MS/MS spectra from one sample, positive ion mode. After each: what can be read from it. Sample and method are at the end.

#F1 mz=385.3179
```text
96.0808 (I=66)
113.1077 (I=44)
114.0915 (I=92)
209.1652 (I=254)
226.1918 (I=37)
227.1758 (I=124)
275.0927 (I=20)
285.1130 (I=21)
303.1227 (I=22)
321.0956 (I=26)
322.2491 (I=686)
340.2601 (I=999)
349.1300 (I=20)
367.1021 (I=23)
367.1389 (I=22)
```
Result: Low-mass fragments fit 96.0808 C6H10N+. Formula: undetermined. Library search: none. Elutes at 3.7 min.

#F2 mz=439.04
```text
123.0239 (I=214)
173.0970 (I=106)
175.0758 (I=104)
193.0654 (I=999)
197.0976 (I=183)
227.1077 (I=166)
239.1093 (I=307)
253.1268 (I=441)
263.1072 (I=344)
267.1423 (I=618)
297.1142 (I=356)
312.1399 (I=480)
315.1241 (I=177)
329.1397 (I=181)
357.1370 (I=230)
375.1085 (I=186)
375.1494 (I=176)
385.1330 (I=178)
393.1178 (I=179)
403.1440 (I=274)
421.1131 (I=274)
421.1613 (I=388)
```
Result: Formula: undetermined. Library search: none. Elutes at 3.8 min.

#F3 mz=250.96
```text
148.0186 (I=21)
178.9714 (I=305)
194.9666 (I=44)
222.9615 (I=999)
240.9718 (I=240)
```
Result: Reads as inorganic or metal-containing ion. Confidence 0.80. Elutes at 3.8 min.

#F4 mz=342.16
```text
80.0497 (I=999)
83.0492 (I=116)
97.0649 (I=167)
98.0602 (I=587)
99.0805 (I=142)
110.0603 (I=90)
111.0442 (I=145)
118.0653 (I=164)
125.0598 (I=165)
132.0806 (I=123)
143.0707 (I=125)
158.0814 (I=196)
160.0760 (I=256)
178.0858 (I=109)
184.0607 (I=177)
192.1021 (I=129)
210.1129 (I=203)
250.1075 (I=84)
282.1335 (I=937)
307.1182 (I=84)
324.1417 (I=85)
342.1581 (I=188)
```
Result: Low-mass fragments fit 158.0814 C7H12NO3+, 143.0707 C7H11O3+, 132.0806 C9H10N+, 118.0653 C8H8N+, 110.0603 C6H8NO+, 98.0602 C5H8NO+, 97.0649 C6H9O+, 80.0497 C5H6N+. Formula: undetermined. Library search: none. Elutes at 3.9 min.

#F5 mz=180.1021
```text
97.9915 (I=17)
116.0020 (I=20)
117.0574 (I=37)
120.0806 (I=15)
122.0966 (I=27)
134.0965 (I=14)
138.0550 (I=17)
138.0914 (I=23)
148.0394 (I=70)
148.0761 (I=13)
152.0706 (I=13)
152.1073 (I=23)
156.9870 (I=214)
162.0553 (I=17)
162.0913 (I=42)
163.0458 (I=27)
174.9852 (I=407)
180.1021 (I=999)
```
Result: Low-mass fragments fit 152.1073 C9H14NO+, 122.0966 C8H12N+. Formula: undetermined. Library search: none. Elutes at 4.0 min.

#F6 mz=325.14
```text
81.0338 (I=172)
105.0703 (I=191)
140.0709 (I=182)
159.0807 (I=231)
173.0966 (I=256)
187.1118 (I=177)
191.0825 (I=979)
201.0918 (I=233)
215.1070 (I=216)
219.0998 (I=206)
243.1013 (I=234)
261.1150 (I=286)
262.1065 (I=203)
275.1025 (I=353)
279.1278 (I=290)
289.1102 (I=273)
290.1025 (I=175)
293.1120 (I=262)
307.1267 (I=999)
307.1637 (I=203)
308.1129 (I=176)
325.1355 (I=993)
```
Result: Low-mass fragments fit 140.0709 C7H10NO2+, 105.0703 C8H9+, 81.0338 C5H5O+. Formula: undetermined. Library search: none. Elutes at 3.7 min.

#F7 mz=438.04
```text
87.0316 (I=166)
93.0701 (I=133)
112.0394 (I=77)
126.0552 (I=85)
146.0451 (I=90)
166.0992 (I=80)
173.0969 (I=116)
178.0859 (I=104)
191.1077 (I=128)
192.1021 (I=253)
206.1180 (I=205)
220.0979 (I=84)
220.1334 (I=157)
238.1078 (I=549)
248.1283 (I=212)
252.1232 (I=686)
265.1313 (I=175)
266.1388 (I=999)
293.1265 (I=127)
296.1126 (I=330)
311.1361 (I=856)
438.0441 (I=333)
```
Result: Low-mass fragments fit 126.0552 C6H8NO2+, 112.0394 C5H6NO2+, 93.0701 C7H9+. Formula: undetermined. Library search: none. Elutes at 3.8 min.

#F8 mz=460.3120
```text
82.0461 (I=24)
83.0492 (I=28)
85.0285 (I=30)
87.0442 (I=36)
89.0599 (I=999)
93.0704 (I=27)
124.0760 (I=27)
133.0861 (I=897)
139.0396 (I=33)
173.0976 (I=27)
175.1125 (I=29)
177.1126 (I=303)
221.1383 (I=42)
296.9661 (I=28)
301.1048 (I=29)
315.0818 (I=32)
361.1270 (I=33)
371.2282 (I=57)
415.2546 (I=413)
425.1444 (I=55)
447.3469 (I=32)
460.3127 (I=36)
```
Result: Low-mass fragments fit 89.0599 C4H9O2+. Commonly read as 89.0599 (polyethylene glycol unit), though other structures fit. Formula: undetermined. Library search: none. Elutes at 3.8 min.

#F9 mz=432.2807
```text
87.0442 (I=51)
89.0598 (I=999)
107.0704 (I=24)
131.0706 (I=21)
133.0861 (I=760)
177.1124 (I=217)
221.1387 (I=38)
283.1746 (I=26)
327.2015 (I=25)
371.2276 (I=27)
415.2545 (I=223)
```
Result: Low-mass fragments fit 89.0598 C4H9O2+, 87.0442 C4H7O2+. Commonly read as 89.0598 (polyethylene glycol unit), though other structures fit. Formula: undetermined. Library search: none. Elutes at 3.8 min.

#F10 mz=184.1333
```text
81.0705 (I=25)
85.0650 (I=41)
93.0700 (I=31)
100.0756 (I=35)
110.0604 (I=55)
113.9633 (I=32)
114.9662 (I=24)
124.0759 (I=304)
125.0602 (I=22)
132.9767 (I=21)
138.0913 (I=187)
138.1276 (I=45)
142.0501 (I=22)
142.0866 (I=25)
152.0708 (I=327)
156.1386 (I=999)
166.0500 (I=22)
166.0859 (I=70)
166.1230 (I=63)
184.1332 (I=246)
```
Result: Low-mass fragments fit 166.1230 C10H16NO+, 156.1386 C9H18NO+, 124.0759 C7H10NO+, 110.0604 C6H8NO+. Formula: undetermined. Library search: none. Elutes at 3.6 min.

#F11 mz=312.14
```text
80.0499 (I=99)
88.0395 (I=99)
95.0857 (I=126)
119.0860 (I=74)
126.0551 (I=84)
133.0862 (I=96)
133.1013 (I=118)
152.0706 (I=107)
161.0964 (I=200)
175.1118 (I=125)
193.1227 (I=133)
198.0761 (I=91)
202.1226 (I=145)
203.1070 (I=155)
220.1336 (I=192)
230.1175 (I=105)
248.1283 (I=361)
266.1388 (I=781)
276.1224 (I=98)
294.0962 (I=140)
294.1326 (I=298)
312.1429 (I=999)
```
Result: Low-mass fragments fit 133.1013 C10H13+, 133.0862 C6H13O3+, 119.0860 C9H11+, 95.0857 C7H11+, 88.0395 C3H6NO2+, 80.0499 C5H6N+. Formula: undetermined. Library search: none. Elutes at 3.7 min.

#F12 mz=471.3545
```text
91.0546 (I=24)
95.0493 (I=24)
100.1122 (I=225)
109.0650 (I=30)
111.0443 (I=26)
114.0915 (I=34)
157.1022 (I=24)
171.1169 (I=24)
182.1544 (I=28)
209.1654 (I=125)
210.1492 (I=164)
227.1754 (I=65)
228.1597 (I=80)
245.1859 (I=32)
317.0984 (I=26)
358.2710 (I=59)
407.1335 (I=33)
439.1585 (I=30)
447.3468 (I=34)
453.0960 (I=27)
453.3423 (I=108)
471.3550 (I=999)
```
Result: Low-mass fragments fit 171.1169 C13H15+, 157.1022 C12H13+, 111.0443 C6H7O2+, 109.0650 C7H9O+, 100.1122 C6H14N+, 95.0493 C6H7O+, 91.0546 C7H7+. Formula: undetermined. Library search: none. Elutes at 3.9 min.

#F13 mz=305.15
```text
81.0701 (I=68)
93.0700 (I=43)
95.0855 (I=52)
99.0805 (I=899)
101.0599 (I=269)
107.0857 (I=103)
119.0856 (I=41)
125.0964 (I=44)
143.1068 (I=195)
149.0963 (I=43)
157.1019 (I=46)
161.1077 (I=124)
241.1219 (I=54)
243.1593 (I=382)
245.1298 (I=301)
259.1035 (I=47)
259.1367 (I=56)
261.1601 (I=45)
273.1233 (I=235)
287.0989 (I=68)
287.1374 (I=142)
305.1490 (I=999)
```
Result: Low-mass fragments fit 161.1077 C10H13N2+, 157.1019 C12H13+, 107.0857 C8H11+, 101.0599 C5H9O2+, 95.0855 C7H11+, 81.0701 C6H9+. Formula: undetermined. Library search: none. Elutes at 3.9 min.

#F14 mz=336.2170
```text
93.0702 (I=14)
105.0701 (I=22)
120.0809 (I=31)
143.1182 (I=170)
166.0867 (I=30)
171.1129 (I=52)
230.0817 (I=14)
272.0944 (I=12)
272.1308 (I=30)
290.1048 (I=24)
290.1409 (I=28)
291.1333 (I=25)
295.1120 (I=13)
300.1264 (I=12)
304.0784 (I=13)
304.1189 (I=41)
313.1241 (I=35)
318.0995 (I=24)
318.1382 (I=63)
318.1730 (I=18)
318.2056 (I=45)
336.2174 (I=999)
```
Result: Low-mass fragments fit 143.1182 C7H15N2O+, 120.0809 C8H10N+, 105.0701 C8H9+, 93.0702 C7H9+. Commonly read as 120.0809 (phenylalanine immonium), though other structures fit. Formula: undetermined. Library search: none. Elutes at 3.9 min.

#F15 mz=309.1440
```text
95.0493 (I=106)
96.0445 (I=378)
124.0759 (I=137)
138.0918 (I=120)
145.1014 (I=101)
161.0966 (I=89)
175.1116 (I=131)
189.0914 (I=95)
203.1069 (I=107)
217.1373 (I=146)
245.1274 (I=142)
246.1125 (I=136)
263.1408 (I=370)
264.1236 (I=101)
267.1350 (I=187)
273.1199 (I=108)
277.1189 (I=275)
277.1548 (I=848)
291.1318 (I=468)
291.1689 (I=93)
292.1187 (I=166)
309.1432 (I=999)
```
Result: Low-mass fragments fit 145.1014 C11H13+, 138.0918 C8H12NO+, 124.0759 C7H10NO+, 96.0445 C5H6NO+, 95.0493 C6H7O+. Formula: undetermined. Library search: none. Elutes at 3.6 min.

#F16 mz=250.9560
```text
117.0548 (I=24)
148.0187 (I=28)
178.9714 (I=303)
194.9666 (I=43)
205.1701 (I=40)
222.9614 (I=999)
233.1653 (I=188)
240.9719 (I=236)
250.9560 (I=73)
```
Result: Reads as inorganic or metal-containing ion. Confidence 0.80. Elutes at 4.0 min.

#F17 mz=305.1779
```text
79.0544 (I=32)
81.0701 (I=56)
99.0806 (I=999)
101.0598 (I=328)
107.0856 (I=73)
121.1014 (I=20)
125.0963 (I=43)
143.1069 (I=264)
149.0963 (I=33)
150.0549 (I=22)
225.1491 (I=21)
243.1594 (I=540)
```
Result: Low-mass fragments fit 143.1069 C8H15O2+, 107.0856 C8H11+, 101.0598 C5H9O2+, 99.0806 C6H11O+, 81.0701 C6H9+. Formula: undetermined. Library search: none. Elutes at 3.9 min.

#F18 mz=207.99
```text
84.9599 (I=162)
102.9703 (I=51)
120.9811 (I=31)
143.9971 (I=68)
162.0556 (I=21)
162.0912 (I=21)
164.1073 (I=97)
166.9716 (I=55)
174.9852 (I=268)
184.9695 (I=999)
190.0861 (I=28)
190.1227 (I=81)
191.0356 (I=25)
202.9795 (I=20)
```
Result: Reads as inorganic or metal-containing ion. Confidence 0.80. Elutes at 3.7 min.

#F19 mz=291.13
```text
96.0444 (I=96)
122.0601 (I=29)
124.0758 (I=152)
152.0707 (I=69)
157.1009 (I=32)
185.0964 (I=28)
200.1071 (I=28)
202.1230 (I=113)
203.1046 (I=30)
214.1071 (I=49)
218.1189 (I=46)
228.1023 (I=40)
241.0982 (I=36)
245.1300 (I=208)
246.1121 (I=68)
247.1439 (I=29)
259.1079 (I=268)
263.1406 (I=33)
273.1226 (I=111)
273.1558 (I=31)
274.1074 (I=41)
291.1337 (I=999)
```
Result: Formula: undetermined. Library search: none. Elutes at 3.9 min.

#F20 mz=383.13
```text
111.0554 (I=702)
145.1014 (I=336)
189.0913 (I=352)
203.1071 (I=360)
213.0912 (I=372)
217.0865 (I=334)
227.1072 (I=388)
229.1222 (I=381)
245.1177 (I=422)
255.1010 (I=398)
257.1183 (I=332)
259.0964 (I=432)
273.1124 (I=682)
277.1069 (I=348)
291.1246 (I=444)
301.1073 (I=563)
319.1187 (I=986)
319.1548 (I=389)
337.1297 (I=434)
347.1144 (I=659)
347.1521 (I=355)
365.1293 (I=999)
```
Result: Reads as calcium adduct ion (CaC18H28O4Cl+). Confidence 0.62. Elutes at 3.7 min.

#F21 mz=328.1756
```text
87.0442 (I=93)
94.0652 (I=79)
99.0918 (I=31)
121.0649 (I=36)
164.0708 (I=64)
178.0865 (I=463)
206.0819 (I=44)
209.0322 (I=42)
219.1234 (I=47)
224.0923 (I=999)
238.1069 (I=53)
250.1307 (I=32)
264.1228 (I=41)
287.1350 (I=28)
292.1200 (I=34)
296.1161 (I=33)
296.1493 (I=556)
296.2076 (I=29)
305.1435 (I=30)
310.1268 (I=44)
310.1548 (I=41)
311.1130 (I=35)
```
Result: Low-mass fragments fit 94.0652 C6H8N+, 87.0442 C4H7O2+. Formula: undetermined. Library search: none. Elutes at 3.6 min.

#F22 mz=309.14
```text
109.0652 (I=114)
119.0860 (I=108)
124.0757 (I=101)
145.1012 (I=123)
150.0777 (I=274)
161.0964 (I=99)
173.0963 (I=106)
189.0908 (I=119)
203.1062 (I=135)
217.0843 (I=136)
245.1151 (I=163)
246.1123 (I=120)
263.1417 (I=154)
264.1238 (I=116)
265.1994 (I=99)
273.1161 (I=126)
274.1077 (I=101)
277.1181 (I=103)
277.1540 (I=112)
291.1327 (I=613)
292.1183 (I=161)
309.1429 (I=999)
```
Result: Low-mass fragments fit 150.0777 C6H8N5+, 145.1012 C11H13+, 119.0860 C9H11+, 109.0652 C7H9O+. Formula: undetermined. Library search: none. Elutes at 3.7 min.

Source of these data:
Study organism: Pseudonitzschia
Instrument: Q-Exactive
Study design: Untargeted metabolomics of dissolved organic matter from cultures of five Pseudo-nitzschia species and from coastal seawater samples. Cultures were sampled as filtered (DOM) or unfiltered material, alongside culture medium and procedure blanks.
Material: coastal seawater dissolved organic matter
Extract: unfiltered
Setting: coastal seawater site
Dataset: Pseudonitzschia Metabolomes
